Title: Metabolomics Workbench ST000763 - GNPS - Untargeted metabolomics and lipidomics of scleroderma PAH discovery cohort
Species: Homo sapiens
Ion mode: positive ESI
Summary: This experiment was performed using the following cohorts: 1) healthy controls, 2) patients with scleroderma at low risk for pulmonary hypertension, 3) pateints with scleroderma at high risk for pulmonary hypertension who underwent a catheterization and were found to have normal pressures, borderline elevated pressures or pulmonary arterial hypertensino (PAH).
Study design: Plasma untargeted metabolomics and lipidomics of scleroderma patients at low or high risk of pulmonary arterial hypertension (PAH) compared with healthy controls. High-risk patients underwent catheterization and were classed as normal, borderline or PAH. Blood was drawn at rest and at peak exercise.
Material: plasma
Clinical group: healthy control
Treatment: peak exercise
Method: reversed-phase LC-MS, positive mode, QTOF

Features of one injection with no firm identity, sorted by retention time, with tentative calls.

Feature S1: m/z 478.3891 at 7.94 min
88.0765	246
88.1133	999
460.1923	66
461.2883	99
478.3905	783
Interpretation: Composition C29H52NO4+; not identified further. This scan alone may not settle the call.

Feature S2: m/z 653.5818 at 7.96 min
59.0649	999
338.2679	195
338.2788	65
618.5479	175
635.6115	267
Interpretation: Tentative composition C39H77N2O5+. Another ion of the same compound would help confirm this.

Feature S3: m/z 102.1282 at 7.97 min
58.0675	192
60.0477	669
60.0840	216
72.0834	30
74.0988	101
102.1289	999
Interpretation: Tentative composition C6H16N+. Much of the strong signal is not assigned to this ion.

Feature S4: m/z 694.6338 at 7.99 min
100.1132	43	C6H14N+
407.2555	24
577.5700	51	C42H73+ loss of CH11NO5
579.5335	999	C37H71O4+ loss of C6H13NO
694.6281	158	C43H84NO5+ precursor
Interpretation: Tentative composition C43H84NO5+.

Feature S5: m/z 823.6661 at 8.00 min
640.5991	117
764.5914	232	C43H84NNaO6P+ loss of C3H9N
823.6630	999	C46H93N2NaO6P+ precursor
Interpretation: Lipid SM 41:1;O2 (C46H93N2O6P, [M+Na]+); chains and positions are not fixed.

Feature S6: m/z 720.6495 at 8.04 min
83.0880	16
100.1130	283	C6H14N+
184.0727	10
262.2515	41	C18H32N+
263.2555	26
280.2615	8
321.2096	8
322.2132	7
579.5345	129	C37H71O4+ loss of C8H15NO
585.5751	23
602.5878	39	C40H76NO2+ loss of C5H10O3
603.5870	266	C44H75+ loss of CH11NO5
620.5964	13	C40H78NO3+ loss of C5H8O2
621.5983	88	C44H77O+ loss of CH9NO4
660.4925	15
720.6484	999	C45H86NO5+ precursor
Interpretation: C45H86NO5+; most likely C45H85NO5 as [M+H]+. No structure assigned.
Chance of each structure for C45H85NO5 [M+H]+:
CCCCCCCCC=CCCCCCCCC(=O)OCC(COCCN(CC)CC)OC(=O)CCCCCCCC=CCCCCCCCC: 0.25
not listed: 0.75

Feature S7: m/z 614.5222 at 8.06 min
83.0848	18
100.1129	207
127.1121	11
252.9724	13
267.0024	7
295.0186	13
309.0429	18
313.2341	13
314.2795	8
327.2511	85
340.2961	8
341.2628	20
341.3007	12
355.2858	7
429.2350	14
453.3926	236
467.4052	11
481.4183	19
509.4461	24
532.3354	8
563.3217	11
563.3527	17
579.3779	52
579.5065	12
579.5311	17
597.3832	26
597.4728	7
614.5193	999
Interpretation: Fragments with one fitting formula: 100.1129 C6H14N+, 83.0848 C6H11+.

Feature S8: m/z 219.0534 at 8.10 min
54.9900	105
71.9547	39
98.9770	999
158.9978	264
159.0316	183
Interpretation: Reads as metal adduct ion.

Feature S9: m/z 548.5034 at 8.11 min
107.0492	228	C7H7O+
149.0597	503	C9H9O2+
163.1110	87	C11H15O+
167.0700	264	C9H11O3+
205.1241	41
219.1746	40
419.3527	946	C27H47O3+ loss of C8H19N
475.4167	999	C31H55O3+ loss of C4H11N
531.4766	193	C35H63O3+ loss of NH3
548.5051	743	C35H66NO3+ precursor
Interpretation: [M+NH4]+ of C35H62O3; probably Irganox 1076, CCCCCCCCCCCCCCCCCCOC(=O)CCc1cc(C(C)(C)C)c(O)c(C(C)(C)C)c1 or a near isomer. Class: Fatty Acyls.
Chance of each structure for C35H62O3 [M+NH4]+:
Irganox 1076, CCCCCCCCCCCCCCCCCCOC(=O)CCc1cc(C(C)(C)C)c(O)c(C(C)(C)C)c1: 0.39
octadecyl 3-(2,3-ditert-butyl-4-hydroxyphenyl)propanoate, CCCCCCCCCCCCCCCCCCOC(=O)CCc1ccc(O)c(C(C)(C)C)c1C(C)(C)C: 0.03
not listed: 0.58

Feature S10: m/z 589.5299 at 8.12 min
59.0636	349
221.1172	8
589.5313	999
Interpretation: Composition C37H69N2O3+; not identified further. Another ion of the same compound would help confirm this.

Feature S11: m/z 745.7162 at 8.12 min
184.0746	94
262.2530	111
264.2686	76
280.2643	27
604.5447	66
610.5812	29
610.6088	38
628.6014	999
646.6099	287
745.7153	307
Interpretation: Ranked ion formulas (unconfirmed): C48H93N2O3+, score 0.64. If right, neutral C48H92N2O3, [M+H]+. Under C48H93N2O3+: assigned ions: 646.6099 C42H80NO3+, 628.6014 C42H78NO2+, 264.2686 C18H34N+, 262.2530 C18H32N+.

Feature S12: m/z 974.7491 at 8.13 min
264.2646	98
602.6427	69
614.6382	23
632.6091	222
632.6357	616	C42H82NO2+
632.6617	94
650.6422	143	C42H84NO3+
837.6652	81	C46H93O12+ loss of C8H11NO
837.6970	162
838.6856	27
914.6052	56
914.6537	197
914.6849	622
914.7405	113
916.6486	85
938.6409	86
943.6614	57
956.7104	173	C54H100O13+•
956.7433	798	C54H102NO12+ loss of H2O
974.7457	999	C54H104NO13+ precursor
Interpretation: C54H104NO13+; most likely C54H103NO13 as [M+H]+. No structure assigned. Class: Sphingolipids. This scan alone may not settle the call.

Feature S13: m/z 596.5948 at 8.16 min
137.1279	27
243.2114	27
256.2528	18
256.2704	28
266.2789	84
284.2962	116	C18H38NO+
302.3040	15
312.3268	15
340.3459	53
340.3537	32
367.3298	55
368.3882	44	C24H50NO+
561.5208	82
578.5846	730	C38H76NO2+ loss of H2O
596.5965	999	C38H78NO3+ precursor
Interpretation: Tentative composition C38H78NO3+. Another ion of the same compound would help confirm this.

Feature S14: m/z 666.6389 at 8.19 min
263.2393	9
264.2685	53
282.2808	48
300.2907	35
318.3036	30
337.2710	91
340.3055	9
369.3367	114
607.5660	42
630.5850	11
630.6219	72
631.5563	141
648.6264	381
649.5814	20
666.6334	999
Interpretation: Neutral losses: H2O to 648.6264, C3H9N to 607.5660.

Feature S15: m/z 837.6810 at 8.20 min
654.6152	114
778.6062	224	C44H86NNaO6P+ loss of C3H9N
837.6785	999	C47H95N2NaO6P+ precursor
Interpretation: Likely the lipid SM 42:1;O2 (C47H95N2O6P, [M+Na]+).

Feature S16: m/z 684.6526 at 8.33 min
88.0784	13
88.1135	12
280.2675	18
281.2449	12
298.2679	7
298.2769	18
316.2900	22
334.2991	17
368.3747	9
368.3861	22
392.3900	13
422.3985	21
429.0853	6
452.4058	6
630.6339	5
648.6255	232	C42H82NO3+ loss of 2 H2O
666.6412	256	C42H84NO4+ loss of H2O
684.6458	999	C42H86NO5+ precursor
Interpretation: Tentative composition C42H86NO5+. This scan alone may not settle the call.

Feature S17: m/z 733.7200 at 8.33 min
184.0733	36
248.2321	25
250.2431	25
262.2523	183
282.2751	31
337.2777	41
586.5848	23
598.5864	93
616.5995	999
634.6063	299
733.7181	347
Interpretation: Ranked ion formulas (unconfirmed): C47H93N2O3+, score 0.18.

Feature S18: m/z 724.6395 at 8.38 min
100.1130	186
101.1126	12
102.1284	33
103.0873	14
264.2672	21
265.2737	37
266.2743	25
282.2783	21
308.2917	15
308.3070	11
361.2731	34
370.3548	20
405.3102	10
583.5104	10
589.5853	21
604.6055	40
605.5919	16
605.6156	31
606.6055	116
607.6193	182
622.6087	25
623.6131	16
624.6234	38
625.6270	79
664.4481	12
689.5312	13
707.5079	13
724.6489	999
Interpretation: Fragments with one fitting formula: 103.0873 C4H11N2O+, 102.1284 C6H16N+, 100.1130 C6H14N+.

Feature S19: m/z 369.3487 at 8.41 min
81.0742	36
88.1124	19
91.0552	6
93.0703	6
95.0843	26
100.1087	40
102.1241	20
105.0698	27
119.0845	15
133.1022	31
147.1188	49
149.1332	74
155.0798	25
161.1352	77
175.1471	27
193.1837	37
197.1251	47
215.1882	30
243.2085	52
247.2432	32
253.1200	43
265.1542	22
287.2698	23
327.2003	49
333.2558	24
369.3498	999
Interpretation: Tentative composition C27H45+. This scan alone may not settle the call.
